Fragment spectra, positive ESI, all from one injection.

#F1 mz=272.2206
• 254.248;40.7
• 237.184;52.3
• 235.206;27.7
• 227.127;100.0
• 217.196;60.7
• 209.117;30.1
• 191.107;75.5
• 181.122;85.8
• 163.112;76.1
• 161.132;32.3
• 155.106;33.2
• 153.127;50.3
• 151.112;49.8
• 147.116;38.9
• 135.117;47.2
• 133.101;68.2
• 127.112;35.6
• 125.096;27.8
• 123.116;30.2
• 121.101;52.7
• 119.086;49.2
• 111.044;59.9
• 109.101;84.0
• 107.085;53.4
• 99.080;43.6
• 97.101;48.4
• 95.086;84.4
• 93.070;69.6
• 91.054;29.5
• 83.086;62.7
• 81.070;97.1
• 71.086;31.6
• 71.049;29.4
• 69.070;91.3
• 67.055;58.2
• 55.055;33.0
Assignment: C15H30NO3+; most likely C15H26O3 as [M+NH4]+. No structure assigned. A better scan would help confirm this. Confidence 0.79. RT = 3.6 min.
Fragment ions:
- 237.184 = C15H25O2+
- 161.132 = C12H17+
- 155.106 = C9H15O2+
- 153.127 = C10H17O+
- 147.116 = C11H15+
- 135.117 = C10H15+
- 133.101 = C10H13+
- 127.112 = C8H15O+
- 125.096 = C8H13O+
- 123.116 = C9H15+
- 121.101 = C9H13+
- 119.086 = C9H11+
- 111.044 = C6H7O2+
- 109.101 = C8H13+
- 107.085 = C8H11+
- 99.080 = C6H11O+
- 97.101 = C7H13+
- 95.086 = C7H11+
- 93.070 = C7H9+
- 91.054 = C7H7+
- 83.086 = C6H11+
- 81.070 = C6H9+
- 71.086 = C5H11+
- 71.049 = C4H7O+
- 69.070 = C5H9+
- 67.055 = C5H7+
- 55.055 = C4H7+

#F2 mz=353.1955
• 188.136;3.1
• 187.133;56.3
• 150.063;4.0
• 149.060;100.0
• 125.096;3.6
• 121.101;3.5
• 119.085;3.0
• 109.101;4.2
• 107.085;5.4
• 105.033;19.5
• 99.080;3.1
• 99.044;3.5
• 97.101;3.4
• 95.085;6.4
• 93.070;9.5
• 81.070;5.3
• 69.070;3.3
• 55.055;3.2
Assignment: C19H29O6+; most likely C19H28O6 as [M+H]+. No structure assigned. Confidence 0.79. RT = 3.6 min.
Fragment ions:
- 187.133 = C10H19O3+
- 149.060 = C9H9O2+
- 109.101 = C8H13+
- 107.085 = C8H11+
- 105.033 = C7H5O+
- 95.085 = C7H11+
- 93.070 = C7H9+
- 81.070 = C6H9+

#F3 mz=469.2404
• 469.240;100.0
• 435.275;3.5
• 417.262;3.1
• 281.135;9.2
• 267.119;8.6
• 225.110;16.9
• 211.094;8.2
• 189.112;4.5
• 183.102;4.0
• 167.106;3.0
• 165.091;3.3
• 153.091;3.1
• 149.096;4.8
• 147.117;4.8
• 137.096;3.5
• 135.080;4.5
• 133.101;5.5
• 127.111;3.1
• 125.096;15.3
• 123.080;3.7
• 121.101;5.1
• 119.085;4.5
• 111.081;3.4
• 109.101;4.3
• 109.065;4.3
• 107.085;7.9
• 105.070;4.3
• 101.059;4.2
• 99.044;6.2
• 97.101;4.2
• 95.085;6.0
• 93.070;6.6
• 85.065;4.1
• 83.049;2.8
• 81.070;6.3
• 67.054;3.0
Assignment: Ion formula probably C22H38NaO9+. RT = 3.6 min.
Fragment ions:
- 469.240 = C22H38NaO9+ precursor
- 281.135 = C13H22NaO5+
- 267.119 = C12H20NaO5+
- 225.110 = C10H18NaO4+
- 211.094 = C9H16NaO4+
- 189.112 = C9H17O4+
- 183.102 = C10H15O3+
- 167.106 = C10H15O2+
- 165.091 = C10H13O2+
- 153.091 = C9H13O2+
- 149.096 = C10H13O+
- 147.117 = C11H15+
- 137.096 = C9H13O+
- 135.080 = C9H11O+
- 133.101 = C10H13+
- 127.111 = C8H15O+
- 125.096 = C8H13O+
- 123.080 = C8H11O+
- 121.101 = C9H13+
- 119.085 = C9H11+
- 111.081 = C7H11O+
- 109.101 = C8H13+
- 109.065 = C7H9O+
- 107.085 = C8H11+
- 105.070 = C8H9+
- 101.059 = C5H9O2+
- 99.044 = C5H7O2+
- 97.101 = C7H13+
- 95.085 = C7H11+
- 93.070 = C7H9+
- 85.065 = C5H9O+
- 83.049 = C5H7O+
- 81.070 = C6H9+
- 67.054 = C5H7+

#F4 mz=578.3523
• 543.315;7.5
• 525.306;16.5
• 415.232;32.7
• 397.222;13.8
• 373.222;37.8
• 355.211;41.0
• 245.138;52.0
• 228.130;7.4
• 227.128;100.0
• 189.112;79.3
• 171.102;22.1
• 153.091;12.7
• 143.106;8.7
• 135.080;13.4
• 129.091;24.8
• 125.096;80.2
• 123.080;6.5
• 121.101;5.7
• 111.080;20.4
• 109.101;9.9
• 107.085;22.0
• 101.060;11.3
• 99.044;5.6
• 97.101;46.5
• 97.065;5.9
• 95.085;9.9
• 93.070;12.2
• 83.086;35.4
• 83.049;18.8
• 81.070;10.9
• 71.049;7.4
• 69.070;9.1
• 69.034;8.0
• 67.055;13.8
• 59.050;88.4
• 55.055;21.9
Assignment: Ion formula probably C28H52NO11+. RT = 3.6 min.
Fragment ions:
- 543.315 = C28H47O10+
- 525.306 = C28H45O9+
- 415.232 = C21H35O8+
- 373.222 = C19H33O7+
- 355.211 = C19H31O6+
- 245.138 = C12H21O5+
- 227.128 = C12H19O4+
- 189.112 = C9H17O4+
- 171.102 = C9H15O3+
- 153.091 = C9H13O2+
- 143.106 = C8H15O2+
- 135.080 = C9H11O+
- 129.091 = C7H13O2+
- 125.096 = C8H13O+
- 123.080 = C8H11O+
- 121.101 = C9H13+
- 111.080 = C7H11O+
- 109.101 = C8H13+
- 107.085 = C8H11+
- 101.060 = C5H9O2+
- 99.044 = C5H7O2+
- 97.101 = C7H13+
- 97.065 = C6H9O+
- 95.085 = C7H11+
- 93.070 = C7H9+
- 83.086 = C6H11+
- 83.049 = C5H7O+
- 81.070 = C6H9+
- 71.049 = C4H7O+
- 69.070 = C5H9+
- 69.034 = C4H5O+
- 67.055 = C5H7+
- 59.050 = C3H7O+
- 55.055 = C4H7+

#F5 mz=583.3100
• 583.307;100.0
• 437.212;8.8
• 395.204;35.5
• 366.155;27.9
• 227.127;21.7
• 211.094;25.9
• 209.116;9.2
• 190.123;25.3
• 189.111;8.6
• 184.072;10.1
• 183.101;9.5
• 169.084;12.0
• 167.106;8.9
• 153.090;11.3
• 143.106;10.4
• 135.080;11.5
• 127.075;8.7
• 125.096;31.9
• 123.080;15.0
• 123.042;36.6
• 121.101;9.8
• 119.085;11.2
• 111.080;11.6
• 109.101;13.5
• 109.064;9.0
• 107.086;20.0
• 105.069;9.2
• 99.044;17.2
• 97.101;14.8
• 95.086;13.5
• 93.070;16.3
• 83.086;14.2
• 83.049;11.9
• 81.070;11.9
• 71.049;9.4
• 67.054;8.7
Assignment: Ion formula probably C28H48NaO11+. RT = 3.6 min.
Fragment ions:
- 583.307 = C28H48NaO11+ precursor
- 395.204 = C19H32NaO7+
- 227.127 = C12H19O4+
- 211.094 = C9H16NaO4+
- 209.116 = C12H17O3+
- 189.111 = C9H17O4+
- 184.072 = C9H12O4+•
- 183.101 = C10H15O3+
- 169.084 = C7H14NaO3+
- 167.106 = C10H15O2+
- 153.090 = C9H13O2+
- 143.106 = C8H15O2+
- 135.080 = C9H11O+
- 127.075 = C7H11O2+
- 125.096 = C8H13O+
- 123.080 = C8H11O+
- 123.042 = C5H8NaO2+
- 121.101 = C9H13+
- 119.085 = C9H11+
- 111.080 = C7H11O+
- 109.101 = C8H13+
- 109.064 = C7H9O+
- 107.086 = C8H11+
- 105.069 = C8H9+
- 99.044 = C5H7O2+
- 97.101 = C7H13+
- 95.086 = C7H11+
- 93.070 = C7H9+
- 83.086 = C6H11+
- 83.049 = C5H7O+
- 81.070 = C6H9+
- 71.049 = C4H7O+
- 67.054 = C5H7+

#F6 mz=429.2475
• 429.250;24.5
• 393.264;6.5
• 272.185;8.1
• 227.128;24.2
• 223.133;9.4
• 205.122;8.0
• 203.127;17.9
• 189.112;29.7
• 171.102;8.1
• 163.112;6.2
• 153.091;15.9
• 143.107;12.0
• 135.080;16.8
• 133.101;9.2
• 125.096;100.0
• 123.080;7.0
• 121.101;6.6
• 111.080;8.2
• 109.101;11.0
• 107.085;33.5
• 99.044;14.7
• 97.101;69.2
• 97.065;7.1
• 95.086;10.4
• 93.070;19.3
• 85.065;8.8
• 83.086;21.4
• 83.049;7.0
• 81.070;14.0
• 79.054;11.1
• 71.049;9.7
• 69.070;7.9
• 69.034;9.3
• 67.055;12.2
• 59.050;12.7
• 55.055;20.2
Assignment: C22H37O8+; most likely C22H36O8 as [M+H]+. No structure assigned. Confidence 0.79. RT = 3.7 min.
Fragment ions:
- 429.250 = C22H37O8+ precursor
- 227.128 = C12H19O4+
- 223.133 = C13H19O3+
- 205.122 = C13H17O2+
- 203.127 = C10H19O4+
- 189.112 = C9H17O4+
- 171.102 = C9H15O3+
- 163.112 = C11H15O+
- 153.091 = C9H13O2+
- 143.107 = C8H15O2+
- 135.080 = C9H11O+
- 133.101 = C10H13+
- 125.096 = C8H13O+
- 123.080 = C8H11O+
- 121.101 = C9H13+
- 111.080 = C7H11O+
- 109.101 = C8H13+
- 107.085 = C8H11+
- 99.044 = C5H7O2+
- 97.101 = C7H13+
- 97.065 = C6H9O+
- 95.086 = C7H11+
- 93.070 = C7H9+
- 85.065 = C5H9O+
- 83.086 = C6H11+
- 83.049 = C5H7O+
- 81.070 = C6H9+
- 79.054 = C6H7+
- 71.049 = C4H7O+
- 69.070 = C5H9+
- 69.034 = C4H5O+
- 67.055 = C5H7+
- 59.050 = C3H7O+
- 55.055 = C4H7+

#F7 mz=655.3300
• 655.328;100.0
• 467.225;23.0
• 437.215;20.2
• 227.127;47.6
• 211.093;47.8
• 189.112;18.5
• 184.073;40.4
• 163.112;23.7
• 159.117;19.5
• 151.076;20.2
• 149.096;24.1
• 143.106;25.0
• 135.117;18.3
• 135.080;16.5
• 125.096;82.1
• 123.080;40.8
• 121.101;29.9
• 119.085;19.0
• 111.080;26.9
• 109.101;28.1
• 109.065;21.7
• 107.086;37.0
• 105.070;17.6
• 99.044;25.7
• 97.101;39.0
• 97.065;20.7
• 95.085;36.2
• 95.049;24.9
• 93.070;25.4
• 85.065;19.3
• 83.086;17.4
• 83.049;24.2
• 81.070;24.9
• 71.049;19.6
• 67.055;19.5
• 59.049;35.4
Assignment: Fragments with one fitting formula: 163.112 C11H15O+, 159.117 C12H15+, 151.076 C9H11O2+, 149.096 C10H13O+, 143.106 C8H15O2+, 135.117 C10H15+, 125.096 C8H13O+, 121.101 C9H13+, 119.085 C9H11+, 111.080 C7H11O+, 109.101 C8H13+, 109.065 C7H9O+, 107.086 C8H11+, 105.070 C8H9+, 99.044 C5H7O2+, 97.101 C7H13+, 97.065 C6H9O+, 95.085 C7H11+, 95.049 C6H7O+, 93.070 C7H9+, 85.065 C5H9O+, 83.086 C6H11+, 83.049 C5H7O+, 81.070 C6H9+, 71.049 C4H7O+, 67.055 C5H7+, 59.049 C3H7O+. RT = 3.7 min

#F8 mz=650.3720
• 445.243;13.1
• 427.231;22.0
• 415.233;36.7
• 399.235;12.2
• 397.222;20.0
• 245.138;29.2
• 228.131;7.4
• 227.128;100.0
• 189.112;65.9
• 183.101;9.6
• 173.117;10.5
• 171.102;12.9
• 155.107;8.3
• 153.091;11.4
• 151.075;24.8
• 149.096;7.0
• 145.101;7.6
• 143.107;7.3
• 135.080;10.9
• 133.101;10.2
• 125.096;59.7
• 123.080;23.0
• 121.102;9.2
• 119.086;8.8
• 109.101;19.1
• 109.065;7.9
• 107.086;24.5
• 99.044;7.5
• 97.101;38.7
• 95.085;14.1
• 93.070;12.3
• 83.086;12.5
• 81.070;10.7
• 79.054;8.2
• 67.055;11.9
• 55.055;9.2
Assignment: Ion formula probably C31H56NO13+. RT = 3.7 min.
Fragment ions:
- 445.243 = C22H37O9+
- 427.231 = C22H35O8+
- 415.233 = C21H35O8+
- 397.222 = C21H33O7+
- 245.138 = C12H21O5+
- 227.128 = C12H19O4+
- 189.112 = C9H17O4+
- 183.101 = C10H15O3+
- 173.117 = C9H17O3+
- 171.102 = C9H15O3+
- 155.107 = C9H15O2+
- 153.091 = C9H13O2+
- 151.075 = C9H11O2+
- 149.096 = C10H13O+
- 145.101 = C11H13+
- 143.107 = C8H15O2+
- 135.080 = C9H11O+
- 133.101 = C10H13+
- 125.096 = C8H13O+
- 123.080 = C8H11O+
- 121.102 = C9H13+
- 119.086 = C9H11+
- 109.101 = C8H13+
- 109.065 = C7H9O+
- 107.086 = C8H11+
- 99.044 = C5H7O2+
- 97.101 = C7H13+
- 95.085 = C7H11+
- 93.070 = C7H9+
- 83.086 = C6H11+
- 81.070 = C6H9+
- 79.054 = C6H7+
- 67.055 = C5H7+
- 55.055 = C4H7+

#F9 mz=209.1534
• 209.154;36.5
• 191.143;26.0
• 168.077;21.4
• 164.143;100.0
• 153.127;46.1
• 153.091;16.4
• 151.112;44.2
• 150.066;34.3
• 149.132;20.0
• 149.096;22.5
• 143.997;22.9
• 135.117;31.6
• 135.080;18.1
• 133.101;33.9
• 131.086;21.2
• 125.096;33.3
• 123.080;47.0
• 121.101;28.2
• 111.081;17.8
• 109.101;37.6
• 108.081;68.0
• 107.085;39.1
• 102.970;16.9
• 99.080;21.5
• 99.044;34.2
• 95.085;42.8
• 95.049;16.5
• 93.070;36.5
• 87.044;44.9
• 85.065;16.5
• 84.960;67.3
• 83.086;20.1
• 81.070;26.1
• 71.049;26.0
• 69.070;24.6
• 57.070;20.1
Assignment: C13H21O2+; most likely C13H20O2 as [M+H]+. No structure assigned. Confidence 0.89. RT = 3.7 min.
Fragment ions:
- 209.154 = C13H21O2+ precursor
- 191.143 = C13H19O+
- 153.127 = C10H17O+
- 153.091 = C9H13O2+
- 151.112 = C10H15O+
- 149.132 = C11H17+
- 149.096 = C10H13O+
- 135.117 = C10H15+
- 135.080 = C9H11O+
- 133.101 = C10H13+
- 131.086 = C10H11+
- 125.096 = C8H13O+
- 123.080 = C8H11O+
- 121.101 = C9H13+
- 111.081 = C7H11O+
- 109.101 = C8H13+
- 107.085 = C8H11+
- 99.080 = C6H11O+
- 99.044 = C5H7O2+
- 95.085 = C7H11+
- 95.049 = C6H7O+
- 93.070 = C7H9+
- 87.044 = C4H7O2+
- 85.065 = C5H9O+
- 83.086 = C6H11+
- 81.070 = C6H9+
- 71.049 = C4H7O+
- 69.070 = C5H9+
- 57.070 = C4H9+

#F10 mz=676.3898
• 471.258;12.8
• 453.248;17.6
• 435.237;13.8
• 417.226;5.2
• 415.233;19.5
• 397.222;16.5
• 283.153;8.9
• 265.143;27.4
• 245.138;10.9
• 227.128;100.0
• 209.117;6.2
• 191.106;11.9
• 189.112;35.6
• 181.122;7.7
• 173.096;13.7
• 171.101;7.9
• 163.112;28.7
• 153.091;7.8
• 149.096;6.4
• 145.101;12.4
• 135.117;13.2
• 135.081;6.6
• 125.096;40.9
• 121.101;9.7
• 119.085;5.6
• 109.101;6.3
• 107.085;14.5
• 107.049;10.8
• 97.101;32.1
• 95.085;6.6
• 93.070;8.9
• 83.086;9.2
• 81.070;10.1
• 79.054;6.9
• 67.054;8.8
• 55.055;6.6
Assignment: Tentative formulas, best first: C33H58NO13+ 0.64. The first would be C33H54O13 as [M+NH4]+. Under C33H58NO13+: assigned ions: 471.258 C24H39O9+, 453.248 C24H37O8+, 415.233 C21H35O8+, 397.222 C21H33O7+, 283.153 C15H23O5+, 265.143 C15H21O4+, 245.138 C12H21O5+, 227.128 C12H19O4+, 209.117 C12H17O3+, 191.106 C12H15O2+, 189.112 C9H17O4+, 181.122 C11H17O2+, 173.096 C12H13O+, 171.101 C9H15O3+, 163.112 C11H15O+, 153.091 C9H13O2+, 149.096 C10H13O+, 145.101 C11H13+, 135.117 C10H15+, 135.081 C9H11O+, 125.096 C8H13O+, 121.101 C9H13+, 119.085 C9H11+, 109.101 C8H13+, 107.085 C8H11+, 107.049 C7H7O+, 97.101 C7H13+, 95.085 C7H11+, 93.070 C7H9+, 83.086 C6H11+, 81.070 C6H9+, 79.054 C6H7+, 67.054 C5H7+, 55.055 C4H7+. RT = 3.7 min

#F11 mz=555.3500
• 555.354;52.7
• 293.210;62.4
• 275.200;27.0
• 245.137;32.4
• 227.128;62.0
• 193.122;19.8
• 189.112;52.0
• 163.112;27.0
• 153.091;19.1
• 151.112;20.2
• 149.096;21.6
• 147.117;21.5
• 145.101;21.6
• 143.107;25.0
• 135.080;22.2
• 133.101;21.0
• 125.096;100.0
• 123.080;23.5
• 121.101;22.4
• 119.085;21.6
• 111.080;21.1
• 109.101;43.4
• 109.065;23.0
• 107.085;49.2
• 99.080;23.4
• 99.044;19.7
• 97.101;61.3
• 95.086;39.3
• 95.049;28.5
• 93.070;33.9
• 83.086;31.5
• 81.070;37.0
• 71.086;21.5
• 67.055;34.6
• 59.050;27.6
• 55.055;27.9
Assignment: Ion formula probably C30H51O9+. Confidence 0.78. RT = 3.7 min.
Fragment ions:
- 555.354 = C30H51O9+ precursor
- 293.210 = C18H29O3+
- 275.200 = C18H27O2+
- 245.137 = C12H21O5+
- 227.128 = C12H19O4+
- 193.122 = C12H17O2+
- 189.112 = C9H17O4+
- 163.112 = C11H15O+
- 153.091 = C9H13O2+
- 151.112 = C10H15O+
- 149.096 = C10H13O+
- 147.117 = C11H15+
- 145.101 = C11H13+
- 143.107 = C8H15O2+
- 135.080 = C9H11O+
- 133.101 = C10H13+
- 125.096 = C8H13O+
- 123.080 = C8H11O+
- 121.101 = C9H13+
- 119.085 = C9H11+
- 111.080 = C7H11O+
- 109.101 = C8H13+
- 109.065 = C7H9O+
- 107.085 = C8H11+
- 99.080 = C6H11O+
- 99.044 = C5H7O2+
- 97.101 = C7H13+
- 95.086 = C7H11+
- 95.049 = C6H7O+
- 93.070 = C7H9+
- 83.086 = C6H11+
- 81.070 = C6H9+
- 71.086 = C5H11+
- 67.055 = C5H7+
- 59.050 = C3H7O+
- 55.055 = C4H7+

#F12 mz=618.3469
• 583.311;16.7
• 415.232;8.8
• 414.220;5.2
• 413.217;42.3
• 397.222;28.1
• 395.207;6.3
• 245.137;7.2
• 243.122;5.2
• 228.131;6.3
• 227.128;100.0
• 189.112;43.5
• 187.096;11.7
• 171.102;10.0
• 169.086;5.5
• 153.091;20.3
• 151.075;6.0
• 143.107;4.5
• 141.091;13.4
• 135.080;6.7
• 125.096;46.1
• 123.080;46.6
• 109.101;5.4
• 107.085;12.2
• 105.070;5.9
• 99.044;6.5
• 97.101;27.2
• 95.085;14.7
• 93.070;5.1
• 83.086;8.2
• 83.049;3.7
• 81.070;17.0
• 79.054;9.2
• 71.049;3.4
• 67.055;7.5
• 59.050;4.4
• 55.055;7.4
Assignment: Ion formula probably C30H52NO12+. This ion alone may not settle the call. Confidence 0.78. RT = 3.8 min.
Fragment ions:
- 583.311 = C30H47O11+
- 415.232 = C21H35O8+
- 413.217 = C21H33O8+
- 397.222 = C21H33O7+
- 395.207 = C21H31O7+
- 243.122 = C12H19O5+
- 227.128 = C12H19O4+
- 189.112 = C9H17O4+
- 187.096 = C9H15O4+
- 171.102 = C9H15O3+
- 169.086 = C9H13O3+
- 153.091 = C9H13O2+
- 151.075 = C9H11O2+
- 143.107 = C8H15O2+
- 141.091 = C8H13O2+
- 135.080 = C9H11O+
- 125.096 = C8H13O+
- 123.080 = C8H11O+
- 109.101 = C8H13+
- 107.085 = C8H11+
- 105.070 = C8H9+
- 99.044 = C5H7O2+
- 97.101 = C7H13+
- 95.085 = C7H11+
- 93.070 = C7H9+
- 83.086 = C6H11+
- 81.070 = C6H9+
- 79.054 = C6H7+
- 67.055 = C5H7+
- 59.050 = C3H7O+
- 55.055 = C4H7+

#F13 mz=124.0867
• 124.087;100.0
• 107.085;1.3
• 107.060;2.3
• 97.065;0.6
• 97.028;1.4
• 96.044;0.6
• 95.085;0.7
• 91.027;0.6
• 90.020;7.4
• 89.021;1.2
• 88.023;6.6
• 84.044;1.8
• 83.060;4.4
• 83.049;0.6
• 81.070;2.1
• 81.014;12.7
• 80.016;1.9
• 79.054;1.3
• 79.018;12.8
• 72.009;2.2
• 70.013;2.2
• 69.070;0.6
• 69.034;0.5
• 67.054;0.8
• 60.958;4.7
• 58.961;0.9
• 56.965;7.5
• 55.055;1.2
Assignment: Ion formula probably C6H10N3+. RT = 3.8 min

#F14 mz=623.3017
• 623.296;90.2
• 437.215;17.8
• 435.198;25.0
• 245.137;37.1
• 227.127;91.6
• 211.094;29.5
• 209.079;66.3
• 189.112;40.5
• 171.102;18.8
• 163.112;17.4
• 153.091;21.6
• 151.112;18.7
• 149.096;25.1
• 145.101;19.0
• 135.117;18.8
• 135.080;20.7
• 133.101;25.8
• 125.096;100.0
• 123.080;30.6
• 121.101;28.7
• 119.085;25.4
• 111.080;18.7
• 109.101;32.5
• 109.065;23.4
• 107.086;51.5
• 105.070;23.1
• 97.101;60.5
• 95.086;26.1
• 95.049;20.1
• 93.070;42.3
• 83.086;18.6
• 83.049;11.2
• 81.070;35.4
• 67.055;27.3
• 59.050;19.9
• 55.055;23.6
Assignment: Fragments with one fitting formula: 171.102 C9H15O3+, 163.112 C11H15O+, 151.112 C10H15O+, 149.096 C10H13O+, 145.101 C11H13+, 135.117 C10H15+, 135.080 C9H11O+, 133.101 C10H13+, 125.096 C8H13O+, 123.080 C8H11O+, 121.101 C9H13+, 119.085 C9H11+, 109.101 C8H13+, 109.065 C7H9O+, 107.086 C8H11+, 105.070 C8H9+, 97.101 C7H13+, 95.086 C7H11+, 95.049 C6H7O+, 93.070 C7H9+, 83.086 C6H11+, 83.049 C5H7O+, 81.070 C6H9+, 67.055 C5H7+, 59.050 C3H7O+, 55.055 C4H7+. Tentative formulas, best first: C30H48NaO12+ 0.16. RT = 3.8 min

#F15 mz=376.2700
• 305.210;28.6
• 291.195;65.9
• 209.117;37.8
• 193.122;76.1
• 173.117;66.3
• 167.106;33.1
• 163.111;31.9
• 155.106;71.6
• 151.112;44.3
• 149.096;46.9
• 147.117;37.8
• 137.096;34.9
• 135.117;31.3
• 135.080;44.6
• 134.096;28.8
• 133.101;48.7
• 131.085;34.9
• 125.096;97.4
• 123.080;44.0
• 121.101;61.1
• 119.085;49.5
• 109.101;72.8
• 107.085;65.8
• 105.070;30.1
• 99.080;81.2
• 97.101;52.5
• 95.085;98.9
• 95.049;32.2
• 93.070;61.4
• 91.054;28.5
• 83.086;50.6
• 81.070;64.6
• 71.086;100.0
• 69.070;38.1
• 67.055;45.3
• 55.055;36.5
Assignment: Ion formula probably C19H38NO6+. This ion alone may not settle the call. Confidence 0.84. RT = 3.8 min.
Fragment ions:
- 291.195 = C18H27O3+
- 193.122 = C12H17O2+
- 173.117 = C9H17O3+
- 167.106 = C10H15O2+
- 163.111 = C11H15O+
- 155.106 = C9H15O2+
- 151.112 = C10H15O+
- 149.096 = C10H13O+
- 147.117 = C11H15+
- 137.096 = C9H13O+
- 135.117 = C10H15+
- 135.080 = C9H11O+
- 134.096 = C9H12N+
- 133.101 = C10H13+
- 131.085 = C10H11+
- 125.096 = C8H13O+
- 123.080 = C8H11O+
- 121.101 = C9H13+
- 119.085 = C9H11+
- 109.101 = C8H13+
- 107.085 = C8H11+
- 105.070 = C8H9+
- 99.080 = C6H11O+
- 97.101 = C7H13+
- 95.085 = C7H11+
- 95.049 = C6H7O+
- 93.070 = C7H9+
- 91.054 = C7H7+
- 83.086 = C6H11+
- 81.070 = C6H9+
- 71.086 = C5H11+
- 69.070 = C5H9+
- 67.055 = C5H7+
- 55.055 = C4H7+

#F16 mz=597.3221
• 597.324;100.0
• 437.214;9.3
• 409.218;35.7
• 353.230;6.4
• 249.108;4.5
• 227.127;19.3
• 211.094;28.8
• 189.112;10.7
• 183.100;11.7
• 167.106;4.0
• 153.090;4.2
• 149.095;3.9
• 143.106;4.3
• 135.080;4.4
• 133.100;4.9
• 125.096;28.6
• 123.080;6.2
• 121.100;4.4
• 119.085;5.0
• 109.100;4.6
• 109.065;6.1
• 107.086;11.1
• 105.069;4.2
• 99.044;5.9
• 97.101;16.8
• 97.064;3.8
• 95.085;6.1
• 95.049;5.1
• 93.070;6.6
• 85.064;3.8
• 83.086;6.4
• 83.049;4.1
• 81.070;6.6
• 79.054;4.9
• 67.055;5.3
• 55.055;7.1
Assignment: Ion formula probably C29H50NaO11+. RT = 3.8 min.
Fragment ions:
- 597.324 = C29H50NaO11+ precursor
- 437.214 = C21H34NaO8+
- 409.218 = C20H34NaO7+
- 353.230 = C18H34NaO5+
- 227.127 = C12H19O4+
- 211.094 = C9H16NaO4+
- 189.112 = C9H17O4+
- 183.100 = C8H16NaO3+
- 167.106 = C10H15O2+
- 149.095 = C10H13O+
- 143.106 = C8H15O2+
- 135.080 = C9H11O+
- 133.100 = C10H13+
- 125.096 = C8H13O+
- 123.080 = C8H11O+
- 121.100 = C9H13+
- 119.085 = C9H11+
- 109.100 = C8H13+
- 109.065 = C7H9O+
- 107.086 = C8H11+
- 105.069 = C8H9+
- 99.044 = C5H7O2+
- 97.101 = C7H13+
- 97.064 = C6H9O+
- 95.085 = C7H11+
- 95.049 = C6H7O+
- 93.070 = C7H9+
- 85.064 = C5H9O+
- 83.086 = C6H11+
- 83.049 = C5H7O+
- 81.070 = C6H9+
- 79.054 = C6H7+
- 67.055 = C5H7+
- 55.055 = C4H7+

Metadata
Source given for the study: environmental samples
Mass spectrometer: Q Exactive
Preparation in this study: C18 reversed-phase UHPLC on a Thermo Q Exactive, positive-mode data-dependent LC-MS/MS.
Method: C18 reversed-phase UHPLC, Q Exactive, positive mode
Project: EMP 500 Metabolomics
